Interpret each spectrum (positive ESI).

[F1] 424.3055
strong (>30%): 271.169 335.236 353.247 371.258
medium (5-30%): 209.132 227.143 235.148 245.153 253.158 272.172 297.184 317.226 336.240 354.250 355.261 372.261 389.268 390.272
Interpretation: Losses from the precursor: H2O + NH3 to 389.268. Assigned ions: 389.268 C24H37O4+, 371.258 C24H35O3+, 353.247 C24H33O2+, 335.236 C24H31O+. Tentatively 7-Ketodeoxycholic acid, CC(CCC(=O)O)C1CCC2C3C(=O)CC4CC(O)CCC4(C)C3CC(O)C12C (C24H38O5, [M+NH4]+). RT 242 s.
Structure candidates for C24H38O5 [M+NH4]+, most likely first: 7-Ketodeoxycholic acid, CC(CCC(=O)O)C1CCC2C3C(=O)CC4CC(O)CCC4(C)C3CC(O)C12C 0.66; not listed 0.34

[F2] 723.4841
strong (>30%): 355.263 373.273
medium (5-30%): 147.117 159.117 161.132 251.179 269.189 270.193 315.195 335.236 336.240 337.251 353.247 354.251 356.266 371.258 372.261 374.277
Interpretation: Small ions: 161.132 C12H17+, 159.117 C12H15+, 147.117 C11H15+. RT 243 s.

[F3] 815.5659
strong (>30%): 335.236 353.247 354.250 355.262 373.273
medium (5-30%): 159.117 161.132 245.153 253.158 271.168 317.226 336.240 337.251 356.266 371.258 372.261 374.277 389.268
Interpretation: Small ions: 161.132 C12H17+, 159.117 C12H15+. RT 243 s.

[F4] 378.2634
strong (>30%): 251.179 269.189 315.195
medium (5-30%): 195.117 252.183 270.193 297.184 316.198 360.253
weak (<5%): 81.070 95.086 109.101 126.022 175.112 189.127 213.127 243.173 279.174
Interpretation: Peaks explained: 315.195 C20H27O3+, 269.189 C19H25O+. Ion C22H36NO4+, likely [M+NH4]+ of C22H32O4; structure open. Likely class: Prenol lipids. RT 244 s.

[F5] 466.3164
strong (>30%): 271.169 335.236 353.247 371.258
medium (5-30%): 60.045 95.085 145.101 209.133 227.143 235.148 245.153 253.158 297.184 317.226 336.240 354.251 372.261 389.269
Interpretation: Fragment formulas: 389.269 C24H37O4+, 371.258 C24H35O3+, 353.247 C24H33O2+, 335.236 C24H31O+. Ion C26H44NO6+, likely [M+NH4]+ of C26H40O6; structure open. Likely class: Steroids and steroid derivatives. RT 244 s.

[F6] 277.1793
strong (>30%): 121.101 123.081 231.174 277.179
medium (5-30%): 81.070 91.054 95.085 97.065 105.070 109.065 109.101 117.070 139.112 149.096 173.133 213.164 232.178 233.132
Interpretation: Losses from the precursor: CH2O2 to 231.174, CH2O2 + H2O to 213.164. Main product ions: 231.174 C16H23O+, 213.164 C16H21+, 139.112 C9H15O+, 123.081 C8H11O+, 121.101 C9H13+, 109.065 C7H9O+. Tentatively 13-Keto-8(14)-Podocarpen-18-oic acid, CC1(C(=O)O)CCCC2(C)C3CCC(=O)C=C3CCC12 (C17H24O3, [M+H]+). RT 244 s.
Structure candidates for C17H24O3 [M+H]+, most likely first: 13-Keto-8(14)-Podocarpen-18-oic acid, CC1(C(=O)O)CCCC2(C)C3CCC(=O)C=C3CCC12 0.61; not listed 0.39

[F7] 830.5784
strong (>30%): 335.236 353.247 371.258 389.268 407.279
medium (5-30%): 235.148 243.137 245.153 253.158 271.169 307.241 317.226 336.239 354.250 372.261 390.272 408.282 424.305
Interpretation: [2M+NH4]+ of C24H38O5; probably 3-alpha-7-beta-12-keto, CC(CCC(=O)O)C1CCC2C3C(O)CC4CC(O)CCC4(C)C3CC(=O)C12C or a near isomer. Likely class: Steroids and steroid derivatives. Another ion of the same compound would help confirm this. RT 245 s.

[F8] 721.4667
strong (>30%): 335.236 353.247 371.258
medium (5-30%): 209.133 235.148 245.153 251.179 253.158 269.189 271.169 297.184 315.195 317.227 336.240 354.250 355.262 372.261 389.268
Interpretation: Tentative composition C44H65O8+. Another ion of the same compound would help confirm this. RT 245 s.

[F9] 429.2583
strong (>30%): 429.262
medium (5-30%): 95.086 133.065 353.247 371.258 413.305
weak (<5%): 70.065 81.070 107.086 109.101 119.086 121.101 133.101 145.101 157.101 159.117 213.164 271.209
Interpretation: Small ions: 159.117 C12H15+, 145.101 C11H13+, 95.086 C7H11+, 81.070 C6H9+, 70.065 C4H8N+. RT 245 s.

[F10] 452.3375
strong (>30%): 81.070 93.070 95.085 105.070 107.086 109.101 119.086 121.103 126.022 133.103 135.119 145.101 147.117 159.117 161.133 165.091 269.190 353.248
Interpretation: Fragments: 109.101 C8H13+, 107.086 C8H11+, 95.085 C7H11+, 81.070 C6H9+. Tentative composition C26H46NO5+. RT 246 s.

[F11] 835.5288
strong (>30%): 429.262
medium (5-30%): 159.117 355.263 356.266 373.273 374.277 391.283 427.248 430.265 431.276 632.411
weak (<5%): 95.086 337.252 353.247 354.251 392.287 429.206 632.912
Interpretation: Tentative composition C48H76NaO10+. Likely class: Steroids and steroid derivatives. RT 246 s.

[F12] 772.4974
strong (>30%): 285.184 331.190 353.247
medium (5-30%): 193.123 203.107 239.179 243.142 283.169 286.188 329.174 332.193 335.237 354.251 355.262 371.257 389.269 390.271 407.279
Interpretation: Unknown. RT 246 s.

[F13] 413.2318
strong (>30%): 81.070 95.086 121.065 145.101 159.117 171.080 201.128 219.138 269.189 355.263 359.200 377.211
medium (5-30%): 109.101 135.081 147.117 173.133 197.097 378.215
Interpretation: Losses from the precursor: 2 H2O to 377.211, 3 H2O to 359.200. Assigned ions: 377.211 C25H29O3+, 269.189 C19H25O+, 219.138 C14H19O2+, 171.080 C12H11O+, 159.117 C12H15+, 81.070 C6H9+. Tentative composition C25H33O5+. RT 247 s.

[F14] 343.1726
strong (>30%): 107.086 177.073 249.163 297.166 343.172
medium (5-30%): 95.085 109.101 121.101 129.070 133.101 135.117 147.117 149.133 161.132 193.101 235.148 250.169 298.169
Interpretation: Losses from the precursor: CH2O2 to 297.166. Assigned ions: 297.166 C20H25S+, 177.073 C11H13S+. Tentative composition C21H27O2S+. RT 248 s.

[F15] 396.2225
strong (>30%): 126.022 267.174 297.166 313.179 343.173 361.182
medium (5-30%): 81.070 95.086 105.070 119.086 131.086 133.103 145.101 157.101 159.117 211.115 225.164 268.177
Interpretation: Fragments: 361.182 C21H29O3S+, 313.179 C20H25O3+, 267.174 C19H23O+. Tentative composition C21H34NO4S+. RT 250 s.

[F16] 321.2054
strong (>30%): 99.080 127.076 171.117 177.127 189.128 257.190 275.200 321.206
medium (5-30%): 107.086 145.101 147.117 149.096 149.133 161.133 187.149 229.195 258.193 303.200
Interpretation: Losses from the precursor: CH2O2 to 275.200, CH2O2 + H2O to 257.190. Assigned ions: 275.200 C18H27O2+, 257.190 C18H25O+, 177.127 C12H17O+, 171.117 C13H15+, 127.076 C7H11O2+, 99.080 C6H11O+. Ion C19H29O4+, likely [M+H]+ of C19H28O4; structure open. RT 250 s.

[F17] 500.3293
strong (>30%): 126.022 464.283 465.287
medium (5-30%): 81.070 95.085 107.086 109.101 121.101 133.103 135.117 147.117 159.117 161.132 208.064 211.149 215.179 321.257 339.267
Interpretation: Small ions: 135.117 C10H15+, 121.101 C9H13+, 107.086 C8H11+, 95.085 C7H11+, 81.070 C6H9+. RT 250 s.

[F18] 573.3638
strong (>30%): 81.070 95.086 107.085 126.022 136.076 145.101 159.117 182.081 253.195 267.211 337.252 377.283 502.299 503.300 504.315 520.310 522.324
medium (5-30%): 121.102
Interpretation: Tentative composition C33H50NO7+. What was isolated is the M+1 isotope of that ion. RT 251 s.

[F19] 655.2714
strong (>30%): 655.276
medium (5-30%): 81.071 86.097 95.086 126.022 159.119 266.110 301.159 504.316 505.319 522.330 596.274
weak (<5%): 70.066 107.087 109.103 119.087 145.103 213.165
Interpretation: Small ions: 119.087 C9H11+, 95.086 C7H11+, 86.097 C5H12N+, 81.071 C6H9+, 70.066 C4H8N+. RT 254 s.

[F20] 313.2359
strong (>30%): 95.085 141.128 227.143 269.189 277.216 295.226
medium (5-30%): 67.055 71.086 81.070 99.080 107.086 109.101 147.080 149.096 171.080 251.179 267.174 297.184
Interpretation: Losses from the precursor: H2O to 295.226, 2 H2O to 277.216. The ion is C18H33O4+. RT 254 s.

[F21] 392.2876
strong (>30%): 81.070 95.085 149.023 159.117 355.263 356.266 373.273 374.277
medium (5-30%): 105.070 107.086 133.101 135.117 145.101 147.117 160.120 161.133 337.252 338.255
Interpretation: Losses from the precursor: H2O to 374.277, 2 H2O to 356.266, 3 H2O to 338.255. Ion C24H39O4+, likely [M+H]+ of C24H38O4; structure open. Likely class: Steroids and steroid derivatives. What was isolated is the M+1 isotope of that ion. RT 255 s.

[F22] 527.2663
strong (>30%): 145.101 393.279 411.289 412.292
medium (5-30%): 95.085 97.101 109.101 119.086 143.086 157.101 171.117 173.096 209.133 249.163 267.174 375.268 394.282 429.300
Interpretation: Fragments: 429.300 C27H41O4+, 267.174 C19H23O+, 249.163 C19H21+, 145.101 C11H13+, 143.086 C11H11+, 97.101 C7H13+. Ion C27H43O8S+, likely [M+H]+ of C27H42O8S; structure open. RT 256 s.

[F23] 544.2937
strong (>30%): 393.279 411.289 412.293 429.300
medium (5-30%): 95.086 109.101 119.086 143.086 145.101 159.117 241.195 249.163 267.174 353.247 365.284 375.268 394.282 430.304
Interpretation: Main product ions: 353.247 C24H33O2+, 267.174 C19H23O+, 145.101 C11H13+. Ion C27H46NO8S+, likely [M+NH4]+ of C27H42O8S; structure open. RT 256 s.

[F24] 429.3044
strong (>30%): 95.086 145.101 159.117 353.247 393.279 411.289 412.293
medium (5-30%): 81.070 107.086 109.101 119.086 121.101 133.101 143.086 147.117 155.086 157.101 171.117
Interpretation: Tentative composition C21H41N4O5+. This spectrum alone may not be enough to confirm it. RT 257 s.

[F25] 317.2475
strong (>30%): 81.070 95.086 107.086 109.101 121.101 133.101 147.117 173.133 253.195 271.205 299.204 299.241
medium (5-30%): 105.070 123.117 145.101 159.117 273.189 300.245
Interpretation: Losses from the precursor: C2H6O to 271.205. Main product ions: 271.205 C19H27O+, 253.195 C19H25+, 107.086 C8H11+. Ion C21H33O2+, likely [M+H]+ of C21H32O2; structure open. RT 258 s.
Structure candidates for C21H32O2 [M+H]+, most likely first: 5beta-pregnan-3,20-dione, CC(=O)C1CCC2C3CCC4CC(=O)CCC4(C)C3CCC12C 0.40; CC12CCC(O)CC1=CCC1C2CCC2(C)C1CCC21CCO1 0.13; not listed 0.47

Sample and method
Organism or sample type: Mus musculus
Mass spectrometer: Q-Exactive
Study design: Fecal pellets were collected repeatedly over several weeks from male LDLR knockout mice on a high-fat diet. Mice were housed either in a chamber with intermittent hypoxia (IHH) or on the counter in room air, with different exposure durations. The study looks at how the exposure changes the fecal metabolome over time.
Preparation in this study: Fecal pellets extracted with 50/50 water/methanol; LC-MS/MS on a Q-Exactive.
This injection: latitude and longitude as deposited: 32.84 N, 117.26 W; cage: 10; setting: In chamber; extract: 50/50 water/methanol; time: collection 2; material: feces; genotype: LDLR knockout; medium: high-fat diet; dose: 4 weeks; treatment: intermittent hypoxia (IHH)
Dataset: Mouse Fecal Metabolites
Repository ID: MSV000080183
